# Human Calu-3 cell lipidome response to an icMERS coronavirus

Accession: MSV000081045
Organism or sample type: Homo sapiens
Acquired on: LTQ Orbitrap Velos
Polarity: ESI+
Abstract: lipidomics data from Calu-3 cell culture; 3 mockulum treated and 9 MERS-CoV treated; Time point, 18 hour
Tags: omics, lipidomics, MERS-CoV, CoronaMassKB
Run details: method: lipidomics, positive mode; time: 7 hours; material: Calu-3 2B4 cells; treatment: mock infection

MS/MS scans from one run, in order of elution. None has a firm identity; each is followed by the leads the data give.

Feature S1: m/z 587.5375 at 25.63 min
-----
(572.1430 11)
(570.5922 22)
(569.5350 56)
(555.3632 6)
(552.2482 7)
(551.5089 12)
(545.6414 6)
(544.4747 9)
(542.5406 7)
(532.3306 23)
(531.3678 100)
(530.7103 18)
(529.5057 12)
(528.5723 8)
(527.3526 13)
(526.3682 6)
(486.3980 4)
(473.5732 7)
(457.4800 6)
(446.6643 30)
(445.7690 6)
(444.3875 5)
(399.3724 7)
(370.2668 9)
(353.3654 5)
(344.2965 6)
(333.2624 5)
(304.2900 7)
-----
Best ion formula, uncertain: C39H71O3+. Another ion of the same compound would help confirm this.

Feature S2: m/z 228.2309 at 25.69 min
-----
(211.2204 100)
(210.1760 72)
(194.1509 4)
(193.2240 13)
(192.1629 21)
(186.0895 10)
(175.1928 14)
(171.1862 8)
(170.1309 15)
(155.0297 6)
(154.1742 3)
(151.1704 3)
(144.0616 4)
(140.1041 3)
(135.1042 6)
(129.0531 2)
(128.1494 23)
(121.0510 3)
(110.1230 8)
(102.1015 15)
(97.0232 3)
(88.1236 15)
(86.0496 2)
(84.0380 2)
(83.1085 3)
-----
Best ion formula, uncertain: C14H30NO+. A better scan would help confirm this. Some main peaks are unassigned, so the spectrum may be mixed.

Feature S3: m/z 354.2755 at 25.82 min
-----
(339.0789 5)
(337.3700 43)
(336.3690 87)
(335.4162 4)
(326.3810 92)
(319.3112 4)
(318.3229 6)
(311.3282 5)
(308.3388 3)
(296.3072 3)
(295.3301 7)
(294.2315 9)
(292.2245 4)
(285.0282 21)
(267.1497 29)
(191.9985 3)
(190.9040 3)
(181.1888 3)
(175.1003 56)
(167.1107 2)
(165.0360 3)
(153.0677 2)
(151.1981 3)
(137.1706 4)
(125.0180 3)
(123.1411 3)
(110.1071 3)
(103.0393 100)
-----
Composition C22H37NNaO+; not identified further. Another ion of the same compound would help confirm this.

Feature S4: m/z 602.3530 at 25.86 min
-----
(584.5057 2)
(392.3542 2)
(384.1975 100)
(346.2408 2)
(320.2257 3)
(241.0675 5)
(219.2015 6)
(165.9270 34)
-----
Composition C34H49N3NaO5+; not identified further. A better scan would help confirm this.

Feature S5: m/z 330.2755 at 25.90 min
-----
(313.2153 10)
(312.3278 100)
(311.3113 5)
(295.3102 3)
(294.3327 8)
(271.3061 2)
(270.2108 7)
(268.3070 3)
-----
Composition C20H37NNaO+; not identified further. Another ion of the same compound would help confirm this.

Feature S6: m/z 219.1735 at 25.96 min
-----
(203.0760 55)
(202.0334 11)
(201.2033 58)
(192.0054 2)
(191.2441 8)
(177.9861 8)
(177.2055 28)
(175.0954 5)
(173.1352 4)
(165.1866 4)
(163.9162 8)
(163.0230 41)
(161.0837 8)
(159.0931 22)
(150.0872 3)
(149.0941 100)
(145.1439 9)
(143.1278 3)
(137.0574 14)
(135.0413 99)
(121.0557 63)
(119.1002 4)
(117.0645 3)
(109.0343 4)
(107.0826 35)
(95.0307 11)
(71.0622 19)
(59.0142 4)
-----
Best ion formula, uncertain: C15H23O+. A better scan would help confirm this. Some main peaks are unassigned, so the spectrum may be mixed.

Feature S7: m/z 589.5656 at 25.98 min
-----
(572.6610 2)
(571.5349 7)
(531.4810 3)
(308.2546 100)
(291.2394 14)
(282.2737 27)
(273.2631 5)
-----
Best ion formula, uncertain: C38H73N2O2+. A better scan would help confirm this. Some main peaks are unassigned, so the spectrum may be mixed.

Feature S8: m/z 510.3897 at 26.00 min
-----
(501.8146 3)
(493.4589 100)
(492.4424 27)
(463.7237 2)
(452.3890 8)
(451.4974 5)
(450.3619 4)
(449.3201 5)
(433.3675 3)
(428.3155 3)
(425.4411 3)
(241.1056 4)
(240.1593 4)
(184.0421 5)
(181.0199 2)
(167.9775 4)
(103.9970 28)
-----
Best ion formula, uncertain: C26H57NO6P+.

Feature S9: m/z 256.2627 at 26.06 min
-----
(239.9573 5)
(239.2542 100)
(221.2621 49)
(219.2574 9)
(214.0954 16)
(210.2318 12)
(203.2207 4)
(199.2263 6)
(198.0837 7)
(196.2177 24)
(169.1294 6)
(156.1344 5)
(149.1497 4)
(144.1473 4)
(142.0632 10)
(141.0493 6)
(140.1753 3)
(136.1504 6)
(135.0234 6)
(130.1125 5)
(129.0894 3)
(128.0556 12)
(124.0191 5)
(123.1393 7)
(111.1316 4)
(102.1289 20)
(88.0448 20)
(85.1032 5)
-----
Best ion formula, uncertain: C16H34NO+. A better scan would help confirm this. Some main peaks are unassigned, so the spectrum may be mixed.

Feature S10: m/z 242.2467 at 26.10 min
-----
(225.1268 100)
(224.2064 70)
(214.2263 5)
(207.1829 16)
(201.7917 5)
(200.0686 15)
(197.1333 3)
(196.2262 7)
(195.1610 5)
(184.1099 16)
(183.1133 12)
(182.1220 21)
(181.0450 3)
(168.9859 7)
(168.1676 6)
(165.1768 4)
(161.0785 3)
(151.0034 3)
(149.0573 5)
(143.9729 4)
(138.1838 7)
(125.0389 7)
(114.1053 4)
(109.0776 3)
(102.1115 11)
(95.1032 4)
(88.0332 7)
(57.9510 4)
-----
Best ion formula, uncertain: C15H32NO+. A better scan would help confirm this. Some main peaks are unassigned, so the spectrum may be mixed.

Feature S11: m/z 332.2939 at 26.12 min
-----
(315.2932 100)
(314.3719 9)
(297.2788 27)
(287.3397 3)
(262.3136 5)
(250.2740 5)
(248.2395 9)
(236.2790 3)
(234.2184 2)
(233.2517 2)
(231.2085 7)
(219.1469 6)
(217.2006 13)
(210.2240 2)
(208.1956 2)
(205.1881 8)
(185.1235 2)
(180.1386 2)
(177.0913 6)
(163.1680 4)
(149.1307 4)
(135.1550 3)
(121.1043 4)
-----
Probably FA 22:4 amide, C22H37NO, as [M+H]+. A better scan would help confirm this.
Fragment ions: 315.2932 = C22H37N+•

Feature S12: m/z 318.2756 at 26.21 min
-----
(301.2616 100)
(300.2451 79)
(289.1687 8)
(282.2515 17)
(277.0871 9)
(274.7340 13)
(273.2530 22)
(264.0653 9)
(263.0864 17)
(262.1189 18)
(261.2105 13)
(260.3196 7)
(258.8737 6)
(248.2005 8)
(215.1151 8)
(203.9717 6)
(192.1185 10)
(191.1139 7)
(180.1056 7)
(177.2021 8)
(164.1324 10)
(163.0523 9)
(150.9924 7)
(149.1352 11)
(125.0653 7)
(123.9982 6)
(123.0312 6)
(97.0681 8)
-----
Composition C19H37NNaO+; not identified further. Another ion of the same compound would help confirm this.

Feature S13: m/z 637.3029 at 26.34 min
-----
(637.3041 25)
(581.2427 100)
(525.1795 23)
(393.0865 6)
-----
Mass differences fit C4H8 to 581.2427. Formula candidates: C29H49O15+ (score 0.27, explains 95%).

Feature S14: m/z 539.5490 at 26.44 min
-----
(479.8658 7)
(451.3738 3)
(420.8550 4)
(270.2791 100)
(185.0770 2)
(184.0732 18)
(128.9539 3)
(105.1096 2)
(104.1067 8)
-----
Best ion formula, uncertain: C34H71N2O2+.
Fragment ions: 270.2791 = C17H36NO+; 104.1067 = C5H14NO+

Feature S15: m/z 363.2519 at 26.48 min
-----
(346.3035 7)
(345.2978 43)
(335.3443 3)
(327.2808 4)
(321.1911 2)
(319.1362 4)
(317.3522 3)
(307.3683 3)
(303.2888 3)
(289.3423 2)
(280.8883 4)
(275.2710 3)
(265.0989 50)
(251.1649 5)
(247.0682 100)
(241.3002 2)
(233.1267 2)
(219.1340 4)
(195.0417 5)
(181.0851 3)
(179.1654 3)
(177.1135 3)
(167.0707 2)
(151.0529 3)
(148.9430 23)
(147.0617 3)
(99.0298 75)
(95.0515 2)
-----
Best ion formula, uncertain: C22H35O4+. Some main peaks are unassigned, so the spectrum may be mixed.

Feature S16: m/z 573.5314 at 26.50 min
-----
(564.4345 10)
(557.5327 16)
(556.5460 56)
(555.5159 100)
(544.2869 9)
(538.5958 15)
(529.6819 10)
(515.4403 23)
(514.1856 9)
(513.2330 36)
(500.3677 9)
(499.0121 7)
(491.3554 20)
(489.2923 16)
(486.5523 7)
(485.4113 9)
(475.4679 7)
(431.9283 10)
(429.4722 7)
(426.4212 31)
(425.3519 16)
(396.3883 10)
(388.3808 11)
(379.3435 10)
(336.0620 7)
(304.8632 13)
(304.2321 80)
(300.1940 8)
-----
Best ion formula, uncertain: C35H70N2NaO2+. Another ion of the same compound would help confirm this.

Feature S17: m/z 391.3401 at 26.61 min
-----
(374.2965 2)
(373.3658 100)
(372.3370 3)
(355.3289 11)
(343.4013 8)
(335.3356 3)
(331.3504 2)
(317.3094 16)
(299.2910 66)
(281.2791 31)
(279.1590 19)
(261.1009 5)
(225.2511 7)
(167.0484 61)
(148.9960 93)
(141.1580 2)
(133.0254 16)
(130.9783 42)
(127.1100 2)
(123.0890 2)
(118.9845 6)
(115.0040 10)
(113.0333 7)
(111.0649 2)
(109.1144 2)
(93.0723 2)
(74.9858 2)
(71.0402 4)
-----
Composition C22H47O5+; not identified further. A better scan would help confirm this. Some main peaks are unassigned, so the spectrum may be mixed.

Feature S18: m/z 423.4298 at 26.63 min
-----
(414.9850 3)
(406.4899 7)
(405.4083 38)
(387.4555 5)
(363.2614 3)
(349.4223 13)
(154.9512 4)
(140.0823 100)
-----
Best ion formula, uncertain: C27H55N2O+. A better scan would help confirm this. Some main peaks are unassigned, so the spectrum may be mixed.

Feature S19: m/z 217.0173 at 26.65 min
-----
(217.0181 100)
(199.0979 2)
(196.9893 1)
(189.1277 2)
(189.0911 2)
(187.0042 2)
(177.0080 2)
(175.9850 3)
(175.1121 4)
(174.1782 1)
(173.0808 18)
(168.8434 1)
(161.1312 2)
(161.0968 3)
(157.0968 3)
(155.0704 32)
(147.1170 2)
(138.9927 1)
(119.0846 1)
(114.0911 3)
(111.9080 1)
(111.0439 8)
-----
Small ions: 111.0439 C6H7O2+.
